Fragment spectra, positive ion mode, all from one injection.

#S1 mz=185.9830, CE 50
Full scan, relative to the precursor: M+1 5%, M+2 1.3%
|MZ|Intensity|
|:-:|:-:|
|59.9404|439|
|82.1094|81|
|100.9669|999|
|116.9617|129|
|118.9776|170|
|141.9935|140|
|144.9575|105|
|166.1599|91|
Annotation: Reads as inorganic or metal-containing ion. Elutes at 753 s.

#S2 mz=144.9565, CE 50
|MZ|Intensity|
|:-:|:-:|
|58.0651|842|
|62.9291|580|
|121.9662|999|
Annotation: Reads as inorganic or metal-containing ion. The spectrum may be mixed. Elutes at 751 s.

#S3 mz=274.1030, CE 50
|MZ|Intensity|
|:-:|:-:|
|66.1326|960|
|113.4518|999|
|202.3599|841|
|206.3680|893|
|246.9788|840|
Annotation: Best ion formula, uncertain: C10H16N3O6+. This scan alone may not settle the call. Some main peaks are unassigned, so the spectrum may be mixed. Elutes at 754 s.

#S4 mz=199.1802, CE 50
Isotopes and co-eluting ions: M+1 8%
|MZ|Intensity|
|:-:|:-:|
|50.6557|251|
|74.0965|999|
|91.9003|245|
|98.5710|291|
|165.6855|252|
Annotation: Composition C11H23N2O+; not identified further. This scan alone may not settle the call. Some main peaks are unassigned, so the spectrum may be mixed. Elutes at 752 s.

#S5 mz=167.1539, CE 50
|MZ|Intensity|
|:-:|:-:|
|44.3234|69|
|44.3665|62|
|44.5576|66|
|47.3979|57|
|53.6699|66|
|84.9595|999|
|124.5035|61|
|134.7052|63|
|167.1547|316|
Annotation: Reads as inorganic or metal-containing ion. This scan alone may not settle the call. The spectrum may be mixed. Elutes at 753 s.

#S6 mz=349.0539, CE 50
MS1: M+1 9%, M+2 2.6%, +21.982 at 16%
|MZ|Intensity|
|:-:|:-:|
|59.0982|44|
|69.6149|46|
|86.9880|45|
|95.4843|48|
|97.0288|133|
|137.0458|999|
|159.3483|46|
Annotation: [M+H]+ of C10H13N4O8P; best candidate, uncertain: Inosine-5'-monophosphate, O=c1nc[nH]c2c1ncn2C1OC(COP(=O)(O)O)C(O)C1O. Elutes at 751 s.
Annotated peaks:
m/z 97.0288 C5H5O2+
m/z 137.0458 C5H5N4O+
Candidates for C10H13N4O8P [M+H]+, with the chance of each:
Inosine-5'-monophosphate, O=c1nc[nH]c2c1ncn2C1OC(COP(=O)(O)O)C(O)C1O, p=58%
Inosine 2'-phosphate, O=c1nc[nH]c2c1ncn2C1OC(CO)C(O)C1OP(=O)(O)O, p=6%
O=P(O)(O)OCC1OC(n2cnc3nc(O)ncc32)C(O)C1O, p=6%
inosine 3'-monophosphate, O=P(O)(O)OC1C(CO)OC(n2cnc3c(O)ncnc32)C1O, p=6%
other, p=24%

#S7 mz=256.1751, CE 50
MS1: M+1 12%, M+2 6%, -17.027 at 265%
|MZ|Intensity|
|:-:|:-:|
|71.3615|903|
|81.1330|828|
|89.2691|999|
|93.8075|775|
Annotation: Composition C10H26NO6+; not identified further. Another ion of the same compound would help confirm this. Some main peaks are unassigned, so the spectrum may be mixed. Elutes at 752 s.

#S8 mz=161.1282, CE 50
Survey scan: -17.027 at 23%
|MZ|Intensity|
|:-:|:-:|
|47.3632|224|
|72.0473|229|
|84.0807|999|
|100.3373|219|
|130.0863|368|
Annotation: Composition C7H17N2O2+; not identified further. Class: Carboxylic acids and derivatives. Elutes at 753 s.
Annotated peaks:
m/z 84.0807 C5H10N+ (loss of C2H7NO2)
m/z 130.0863 C6H12NO2+ (loss of CH5N)

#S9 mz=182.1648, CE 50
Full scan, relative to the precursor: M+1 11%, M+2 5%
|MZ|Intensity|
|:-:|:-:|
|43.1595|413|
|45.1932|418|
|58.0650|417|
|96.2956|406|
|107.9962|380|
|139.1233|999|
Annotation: Ion C10H20N3+, likely [M+H]+ of C10H19N3; structure open. Some main peaks are unassigned, so the spectrum may be mixed. Elutes at 753 s.

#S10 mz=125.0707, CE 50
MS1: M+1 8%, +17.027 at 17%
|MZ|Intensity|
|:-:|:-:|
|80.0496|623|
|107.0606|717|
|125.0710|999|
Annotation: Ion C6H9N2O+, likely [M+H]+ of C6H8N2O; structure open. This scan alone may not settle the call. Elutes at 751 s.
Annotated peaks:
m/z 80.0496 C5H6N+ (loss of CH3NO)
m/z 107.0606 C6H7N2+ (loss of H2O)
m/z 125.0710 C6H9N2O+ precursor
Candidates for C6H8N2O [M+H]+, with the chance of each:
2,4-diaminophenol, Nc1ccc(O)c(N)c1, p=31%
other, p=69%

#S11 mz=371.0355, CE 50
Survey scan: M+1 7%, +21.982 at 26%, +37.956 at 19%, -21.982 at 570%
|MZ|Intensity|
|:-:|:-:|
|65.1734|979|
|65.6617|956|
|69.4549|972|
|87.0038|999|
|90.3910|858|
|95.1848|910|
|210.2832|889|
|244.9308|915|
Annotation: Composition C10H13N4NaO8P+; not identified further. Another ion of the same compound would help confirm this. Some main peaks are unassigned, so the spectrum may be mixed. Elutes at 754 s.

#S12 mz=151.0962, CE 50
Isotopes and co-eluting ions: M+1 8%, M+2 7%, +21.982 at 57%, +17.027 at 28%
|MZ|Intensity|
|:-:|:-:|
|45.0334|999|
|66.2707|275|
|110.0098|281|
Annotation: Composition C6H15O4+; not identified further. Elutes at 751 s.
Annotated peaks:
m/z 45.0334 C2H5O+ (loss of C4H10O3)
Candidates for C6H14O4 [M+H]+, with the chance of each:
Triethylene glycol, OCCOCCOCCO, p=7%
2,4-dimethoxybutane-1,3-diol, COCC(O)C(CO)OC, p=4%
other, p=89%

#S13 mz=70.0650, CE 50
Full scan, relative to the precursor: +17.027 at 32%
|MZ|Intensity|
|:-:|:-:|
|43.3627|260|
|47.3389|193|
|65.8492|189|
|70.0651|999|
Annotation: Composition C4H8N+; not identified further. Possibly formed in the source. Elutes at 751 s.

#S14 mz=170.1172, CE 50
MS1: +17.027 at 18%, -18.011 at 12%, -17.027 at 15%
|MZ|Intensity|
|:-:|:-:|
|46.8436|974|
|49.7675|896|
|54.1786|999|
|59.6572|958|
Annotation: Composition C9H16NO2+; not identified further. This scan alone may not settle the call. Some main peaks are unassigned, so the spectrum may be mixed. Elutes at 754 s.

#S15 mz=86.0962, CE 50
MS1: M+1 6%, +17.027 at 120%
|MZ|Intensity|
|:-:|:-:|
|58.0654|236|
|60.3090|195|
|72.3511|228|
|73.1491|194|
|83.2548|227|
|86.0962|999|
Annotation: Composition C5H12N+; not identified further. This scan alone may not settle the call. Elutes at 753 s.

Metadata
Source: Homo sapiens (uninfected)
Acquired on: Thermo Orbitrap Exploris 240
Material: red blood cells
Time: 8 h
Health: uninfected
Dose: 41 µM
Run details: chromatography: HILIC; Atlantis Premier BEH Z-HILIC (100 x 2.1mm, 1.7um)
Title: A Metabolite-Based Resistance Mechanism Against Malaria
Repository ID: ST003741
